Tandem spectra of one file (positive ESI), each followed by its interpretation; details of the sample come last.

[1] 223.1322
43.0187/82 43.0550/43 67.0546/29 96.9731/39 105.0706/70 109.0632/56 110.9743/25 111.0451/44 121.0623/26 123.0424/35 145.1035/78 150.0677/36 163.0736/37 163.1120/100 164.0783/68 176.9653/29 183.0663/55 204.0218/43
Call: Composition C13H19O3+; not identified further. Much of the strong signal is not assigned to this ion.

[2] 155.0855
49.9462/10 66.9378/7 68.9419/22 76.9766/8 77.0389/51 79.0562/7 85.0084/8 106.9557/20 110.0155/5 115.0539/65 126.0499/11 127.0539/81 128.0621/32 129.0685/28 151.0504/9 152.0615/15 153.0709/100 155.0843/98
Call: Composition C12H11+; not identified further. (p = 1.00).
Annotated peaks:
  155.0843 precursor
  129.0685 C10H9+ loss of C2H2
  127.0539 C10H7+ loss of C2H4
  115.0539 C9H7+ loss of C3H4
  77.0389 C6H5+ loss of C6H6

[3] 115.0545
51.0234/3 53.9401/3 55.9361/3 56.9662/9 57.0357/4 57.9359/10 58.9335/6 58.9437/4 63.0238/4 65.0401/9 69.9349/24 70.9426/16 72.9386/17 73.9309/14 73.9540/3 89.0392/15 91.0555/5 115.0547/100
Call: Composition C9H7+; not identified further. This scan alone may not settle the call.

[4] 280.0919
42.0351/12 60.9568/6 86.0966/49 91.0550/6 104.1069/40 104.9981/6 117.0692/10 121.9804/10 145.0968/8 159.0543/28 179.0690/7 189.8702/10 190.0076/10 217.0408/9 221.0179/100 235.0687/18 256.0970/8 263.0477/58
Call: Tentatively Glycero-3-phosphocholine, C[N+](C)(C)CCOP(=O)([O-])OCC(O)CO (C8H20NO6P, [M+Na]+). Class: Glycerophospholipids. (p = 0.62).
Annotated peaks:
  235.0687 C7H17NaO5P+ loss of CH3NO
  221.0179 C5H11NaO6P+ loss of C3H9N
  104.1069 C5H14NO+
  91.0550 C7H7+
  86.0966 C5H12N+
Possible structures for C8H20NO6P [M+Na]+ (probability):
  Glycero-3-phosphocholine, C[N+](C)(C)CCOP(=O)([O-])OCC(O)CO (0.62)
  beta-glycerylphosphocholine, C[N+](C)(C)CCOP(=O)([O-])OC(CO)CO (0.11)
  none of these (0.27)

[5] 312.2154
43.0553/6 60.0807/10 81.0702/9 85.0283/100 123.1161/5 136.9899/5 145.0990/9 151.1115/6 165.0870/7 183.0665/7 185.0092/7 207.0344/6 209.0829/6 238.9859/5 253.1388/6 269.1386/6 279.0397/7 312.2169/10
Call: Likely formula C17H29NO4 ([M+H]+, ion C17H30NO4+). Class: Fatty Acyls. (p = 0.81).
Annotated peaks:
  312.2169 precursor
  151.1115 C10H15O+
  123.1161 C9H15+
  85.0283 C4H5O2+
  81.0702 C6H9+
  60.0807 C3H10N+
  43.0553 C3H7+

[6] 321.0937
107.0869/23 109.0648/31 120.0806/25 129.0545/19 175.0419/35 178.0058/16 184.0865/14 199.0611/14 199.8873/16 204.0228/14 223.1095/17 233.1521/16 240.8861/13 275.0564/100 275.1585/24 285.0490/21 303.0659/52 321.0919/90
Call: Low-mass fragments fit 120.0806 C8H10N+. Possible markers: 120.0806 (phenylalanine immonium). Formula: undetermined. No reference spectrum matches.

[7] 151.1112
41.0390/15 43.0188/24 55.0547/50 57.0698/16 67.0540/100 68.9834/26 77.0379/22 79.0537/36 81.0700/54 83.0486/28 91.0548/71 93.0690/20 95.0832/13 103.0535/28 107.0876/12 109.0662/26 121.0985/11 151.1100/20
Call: Likely formula C10H14O ([M+H]+, ion C10H15O+). (p = 0.85).
Annotated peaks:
  151.1100 precursor
  103.0535 C8H7+ loss of C2H8O
  93.0690 C7H9+ loss of C3H6O
  91.0548 C7H7+ loss of C3H8O
  83.0486 C5H7O+ loss of C5H8
  81.0700 C6H9+ loss of C4H6O
  79.0537 C6H7+ loss of C4H8O
  77.0379 C6H5+ loss of C4H10O
  67.0540 C5H7+ loss of C5H8O
  57.0698 C4H9+ loss of C6H6O
  55.0547 C4H7+ loss of C6H8O
  43.0188 C2H3O+
  41.0390 C3H5+

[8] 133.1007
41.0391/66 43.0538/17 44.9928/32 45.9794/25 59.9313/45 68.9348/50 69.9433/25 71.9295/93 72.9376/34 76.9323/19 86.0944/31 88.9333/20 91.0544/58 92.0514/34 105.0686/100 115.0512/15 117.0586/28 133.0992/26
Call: Composition C10H13+; not identified further. Much of the strong signal is not assigned to this ion.

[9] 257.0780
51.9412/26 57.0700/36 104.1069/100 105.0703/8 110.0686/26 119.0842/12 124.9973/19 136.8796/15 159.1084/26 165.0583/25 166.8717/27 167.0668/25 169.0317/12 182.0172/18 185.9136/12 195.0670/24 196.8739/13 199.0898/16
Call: Low-mass fragments fit 105.0703 C8H9+, 104.1069 C5H14NO+, 57.0700 C4H9+. Possible markers: 104.1069 (choline). Formula: undetermined. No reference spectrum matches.

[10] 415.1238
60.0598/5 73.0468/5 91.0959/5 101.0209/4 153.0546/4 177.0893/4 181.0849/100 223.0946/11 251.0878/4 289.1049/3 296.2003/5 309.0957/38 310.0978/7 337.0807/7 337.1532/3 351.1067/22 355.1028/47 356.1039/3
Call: Tentative composition C18H23O11+. (p = 0.86).
Annotated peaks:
  355.1028 C16H19O9+ loss of C2H4O2
  351.1067 C17H19O8+ loss of CH2O2 + H2O
  309.0957 C15H17O7+
  223.0946 C12H15O4+
  181.0849 C10H13O3+
  153.0546 C8H9O3+

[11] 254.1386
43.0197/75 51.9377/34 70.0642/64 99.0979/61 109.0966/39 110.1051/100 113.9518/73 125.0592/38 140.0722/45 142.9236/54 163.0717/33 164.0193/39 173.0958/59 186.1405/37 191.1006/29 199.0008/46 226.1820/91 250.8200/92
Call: Tentative composition C13H20NO4+. Much of the strong signal is not assigned to this ion.

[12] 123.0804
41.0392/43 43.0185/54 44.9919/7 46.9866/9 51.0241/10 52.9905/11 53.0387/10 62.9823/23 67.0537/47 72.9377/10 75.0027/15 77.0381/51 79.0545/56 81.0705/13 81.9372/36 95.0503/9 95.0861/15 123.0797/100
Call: Likely formula C8H10O ([M+H]+, ion C8H11O+). (p = 0.79).
Annotated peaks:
  123.0797 precursor
  95.0861 C7H11+ loss of CO
  81.0705 C6H9+ loss of C2H2O
  79.0545 C6H7+ loss of C2H4O
  77.0381 C6H5+ loss of C2H6O
  67.0537 C5H7+ loss of C3H4O
  53.0387 C4H5+ loss of C4H6O
  51.0241 C4H3+ loss of C4H8O
  43.0185 C2H3O+ loss of C6H8
  41.0392 C3H5+ loss of C5H6O

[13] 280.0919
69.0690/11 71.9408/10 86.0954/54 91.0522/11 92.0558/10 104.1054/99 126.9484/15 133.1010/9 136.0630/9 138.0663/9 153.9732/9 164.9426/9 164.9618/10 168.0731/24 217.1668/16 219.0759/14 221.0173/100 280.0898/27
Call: Tentatively Glycero-3-phosphocholine, C[N+](C)(C)CCOP(=O)([O-])OCC(O)CO (C8H20NO6P, [M+Na]+). (p = 0.57).
Annotated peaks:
  280.0898 precursor
  221.0173 C5H11NaO6P+ loss of C3H9N
  219.0759 C7H17NaO4P+ loss of CH3NO2
  86.0954 C5H12N+
  69.0690 C5H9+
Possible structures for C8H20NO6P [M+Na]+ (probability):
  Glycero-3-phosphocholine, C[N+](C)(C)CCOP(=O)([O-])OCC(O)CO (0.57)
  beta-glycerylphosphocholine, C[N+](C)(C)CCOP(=O)([O-])OC(CO)CO (0.09)
  none of these (0.34)

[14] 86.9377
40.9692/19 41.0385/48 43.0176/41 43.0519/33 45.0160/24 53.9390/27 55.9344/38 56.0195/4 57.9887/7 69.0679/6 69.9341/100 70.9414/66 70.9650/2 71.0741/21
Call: Formula: undetermined. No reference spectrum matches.

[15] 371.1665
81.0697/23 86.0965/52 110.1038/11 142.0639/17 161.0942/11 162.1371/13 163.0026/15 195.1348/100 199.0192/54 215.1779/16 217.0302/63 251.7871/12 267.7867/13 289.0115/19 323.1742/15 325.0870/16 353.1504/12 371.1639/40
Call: Neutral losses: C6H8O6 to 195.1348. Low-mass fragments fit 86.0965 C5H12N+, 81.0697 C6H9+. Possible markers: 86.0965 (leucine or isoleucine immonium). Formula: undetermined. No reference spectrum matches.

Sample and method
Species: Homo sapiens
Mass spectrometer: 6545 Q-TOF LC/MS
Data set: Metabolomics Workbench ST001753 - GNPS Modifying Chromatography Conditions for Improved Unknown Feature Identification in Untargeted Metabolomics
Keywords: GNPS
